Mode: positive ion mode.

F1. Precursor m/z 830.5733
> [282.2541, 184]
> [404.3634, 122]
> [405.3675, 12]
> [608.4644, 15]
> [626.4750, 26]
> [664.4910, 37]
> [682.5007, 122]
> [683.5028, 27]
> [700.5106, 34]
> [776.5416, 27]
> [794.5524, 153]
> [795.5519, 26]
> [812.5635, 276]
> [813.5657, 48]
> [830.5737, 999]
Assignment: Losses from the precursor: H2O to 812.5635, 2 H2O to 794.5524. RT 312 s.

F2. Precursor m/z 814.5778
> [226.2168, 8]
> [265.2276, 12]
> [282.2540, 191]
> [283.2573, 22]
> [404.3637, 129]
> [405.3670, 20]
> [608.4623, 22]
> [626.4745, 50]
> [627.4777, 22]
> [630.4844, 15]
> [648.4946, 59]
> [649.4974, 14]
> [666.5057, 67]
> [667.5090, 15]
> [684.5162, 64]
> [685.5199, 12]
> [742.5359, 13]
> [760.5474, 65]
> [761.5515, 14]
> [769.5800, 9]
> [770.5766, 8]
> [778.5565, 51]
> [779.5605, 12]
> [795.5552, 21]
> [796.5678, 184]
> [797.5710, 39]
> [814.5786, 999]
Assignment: Losses from the precursor: H2O to 796.5678, 2 H2O to 778.5565, 3 H2O to 760.5474. RT 315 s.

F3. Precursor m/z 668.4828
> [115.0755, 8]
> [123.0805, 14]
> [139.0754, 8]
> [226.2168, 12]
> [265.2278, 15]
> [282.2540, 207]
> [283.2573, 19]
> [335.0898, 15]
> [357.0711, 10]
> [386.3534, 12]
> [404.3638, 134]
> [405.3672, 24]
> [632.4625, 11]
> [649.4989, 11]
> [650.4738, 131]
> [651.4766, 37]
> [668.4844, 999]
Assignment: Candidate ion formulas, none certain: C36H66N3O8+ (78% of fragment height). Losses from the precursor: H2O to 650.4738. Low-mass fragments fit 123.0805 C8H11O+. RT 315 s.

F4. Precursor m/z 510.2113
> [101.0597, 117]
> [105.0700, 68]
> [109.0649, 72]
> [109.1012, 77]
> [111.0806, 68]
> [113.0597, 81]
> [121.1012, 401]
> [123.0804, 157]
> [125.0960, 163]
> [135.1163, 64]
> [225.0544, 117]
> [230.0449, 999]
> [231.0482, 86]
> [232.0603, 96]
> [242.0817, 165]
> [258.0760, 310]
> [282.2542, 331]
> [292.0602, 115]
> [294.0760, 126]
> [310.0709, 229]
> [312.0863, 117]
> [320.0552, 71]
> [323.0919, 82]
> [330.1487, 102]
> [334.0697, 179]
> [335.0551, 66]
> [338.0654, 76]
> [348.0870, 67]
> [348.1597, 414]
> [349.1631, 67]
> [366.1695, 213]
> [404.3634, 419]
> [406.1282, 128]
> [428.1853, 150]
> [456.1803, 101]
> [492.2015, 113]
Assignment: [M+H]+ of C28H31NO8; probably Hygrocin D, CCC1C=CC(O)C(C)OC(=O)C(C)=CC2C(=O)NC3=CC(=O)c4c(cc(C)c(O)c4C(=O)CC1)C32O or a near isomer. RT 315 s.
Fragment ions: 492.2015 C28H30NO7+ (H2O lost); 456.1803 C28H26NO5+ (3 H2O lost); 428.1853 C27H26NO4+ (CH6O4 lost); 406.1282 C23H20NO6+ (C5H12O2 lost); 366.1695 C22H24NO4+ (C6H8O4 lost); 348.1597 C22H22NO3+ (C6H10O5 lost); 348.0870 C20H14NO5+ (C8H18O3 lost); 338.0654 C18H12NO6+ (C10H20O2 lost); 335.0551 C19H11O6+ (C9H21NO2 lost); 330.1487 C22H20NO2+ (C6H12O6 lost); 323.0919 C19H15O5+ (C9H17NO3 lost); 320.0552 C18H10NO5+ (C10H22O3 lost); 312.0863 C17H14NO5+ (C11H18O3 lost); 310.0709 C17H12NO5+; 294.0760 C17H12NO4+; 292.0602 C17H10NO4+; 258.0760 C14H12NO4+; 242.0817 C14H12NO3+; 232.0603 C12H10NO4+; 230.0449 C12H8NO4+; 225.0544 C14H9O3+; 135.1163 C10H15+; 125.0960 C8H13O+; 123.0804 C8H11O+; 121.1012 C9H13+; 113.0597 C6H9O2+; 111.0806 C7H11O+; 109.1012 C8H13+; 109.0649 C7H9O+; 105.0700 C8H9+; 101.0597 C5H9O2+
Structure candidates for C28H31NO8 [M+H]+, most likely first: Hygrocin D, CCC1C=CC(O)C(C)OC(=O)C(C)=CC2C(=O)NC3=CC(=O)c4c(cc(C)c(O)c4C(=O)CC1)C32O, p=0.27; Hygrocin A, CCC1C=CC(O)C(C)OC(=O)C(C)=CCC(=O)NC2=CC(=O)c3c(cc(C)c(O)c3C(=O)CC1)C2=O, p=0.07; other, p=0.66

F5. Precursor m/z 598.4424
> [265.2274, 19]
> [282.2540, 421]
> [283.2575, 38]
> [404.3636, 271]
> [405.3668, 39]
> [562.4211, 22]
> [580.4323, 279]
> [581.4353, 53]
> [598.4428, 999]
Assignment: Ion C32H60N3O7+, likely [M+H]+ of C32H59N3O7; structure open. RT 316 s.
Fragment ions: 598.4428 C32H60N3O7+ precursor; 580.4323 C32H58N3O6+ (H2O lost); 562.4211 C32H56N3O5+ (2 H2O lost); 404.3636 C25H46N3O+ (C7H14O6 lost); 282.2540 C16H32N3O+; 265.2274 C16H29N2O+

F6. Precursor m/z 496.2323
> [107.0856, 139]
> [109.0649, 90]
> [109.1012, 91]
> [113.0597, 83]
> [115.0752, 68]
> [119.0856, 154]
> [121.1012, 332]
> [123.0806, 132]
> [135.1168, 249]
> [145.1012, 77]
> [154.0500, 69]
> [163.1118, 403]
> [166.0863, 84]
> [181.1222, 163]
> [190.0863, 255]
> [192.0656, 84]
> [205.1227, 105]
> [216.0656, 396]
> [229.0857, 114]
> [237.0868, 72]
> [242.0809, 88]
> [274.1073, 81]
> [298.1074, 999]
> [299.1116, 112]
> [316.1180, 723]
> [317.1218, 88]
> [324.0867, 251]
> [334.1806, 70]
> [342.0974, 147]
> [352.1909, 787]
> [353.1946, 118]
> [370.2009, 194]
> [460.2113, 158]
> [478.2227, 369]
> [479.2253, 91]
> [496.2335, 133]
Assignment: Ion C28H34NO7+, likely [M+H]+ of C28H33NO7; structure open. RT 316 s.
Fragment ions: 496.2335 C28H34NO7+ precursor; 478.2227 C28H32NO6+ (H2O lost); 460.2113 C28H30NO5+ (2 H2O lost); 370.2009 C22H28NO4+ (C6H6O3 lost); 352.1909 C22H26NO3+ (C6H8O4 lost); 342.0974 C18H16NO6+ (C10H18O lost); 334.1806 C22H24NO2+ (C6H10O5 lost); 324.0867 C18H14NO5+ (C10H20O2 lost); 316.1180 C17H18NO5+ (C11H16O2 lost); 298.1074 C17H16NO4+ (C11H18O3 lost); 274.1073 C15H16NO4+; 242.0809 C14H12NO3+; 229.0857 C14H13O3+; 216.0656 C12H10NO3+; 205.1227 C13H17O2+; 192.0656 C10H10NO3+; 190.0863 C11H12NO2+; 181.1222 C11H17O2+; 166.0863 C9H12NO2+; 163.1118 C11H15O+; 154.0500 C7H8NO3+; 145.1012 C11H13+; 135.1168 C10H15+; 123.0806 C8H11O+; 121.1012 C9H13+; 119.0856 C9H11+; 115.0752 C6H11O2+; 113.0597 C6H9O2+; 109.1012 C8H13+; 109.0649 C7H9O+; 107.0856 C8H11+
Structure candidates, most likely first: CCC1C=CC(O)C(C)OC(=O)C(C)=CCC(=O)Nc2cc(O)cc3c2OC(=CC(=O)CC1)C(C)=C3 as [M+H]+ (in silico), p=0.07; CCC1C=CC(O)C(C)OC(=O)C(C)=CCC(=O)Nc2cc(O)cc3c2OC2(CC1)CC(=O)C(C)C3O2 as [M+H-H2O]+, p=0.06; CCC1C=CC(C(C)O)OC(=O)C(C)=CCC(=O)Nc2cc(O)cc3c2OC2(CC1)CC(=O)C(C)C3O2 as [M+H-H2O]+, p=0.04; other, p=0.83

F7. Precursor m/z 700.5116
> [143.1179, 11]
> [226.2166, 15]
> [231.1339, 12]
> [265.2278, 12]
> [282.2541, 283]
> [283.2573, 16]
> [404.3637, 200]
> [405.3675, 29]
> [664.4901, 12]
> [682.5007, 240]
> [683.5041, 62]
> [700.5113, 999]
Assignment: Candidate ion formulas, none certain: C37H70N3O9+ (89% of fragment height). Losses from the precursor: H2O to 682.5007. RT 320 s.

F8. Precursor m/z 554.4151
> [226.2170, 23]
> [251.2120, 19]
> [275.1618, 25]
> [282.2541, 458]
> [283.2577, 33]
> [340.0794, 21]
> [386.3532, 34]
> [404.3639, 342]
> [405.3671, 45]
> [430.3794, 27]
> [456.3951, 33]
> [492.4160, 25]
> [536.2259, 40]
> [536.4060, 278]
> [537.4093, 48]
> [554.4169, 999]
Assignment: Candidate ion formulas, none certain: C30H56N3O6+ (70% of fragment height). RT 321 s.

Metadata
Acquired on: Q Exactive
Run type: pooled QC
Method: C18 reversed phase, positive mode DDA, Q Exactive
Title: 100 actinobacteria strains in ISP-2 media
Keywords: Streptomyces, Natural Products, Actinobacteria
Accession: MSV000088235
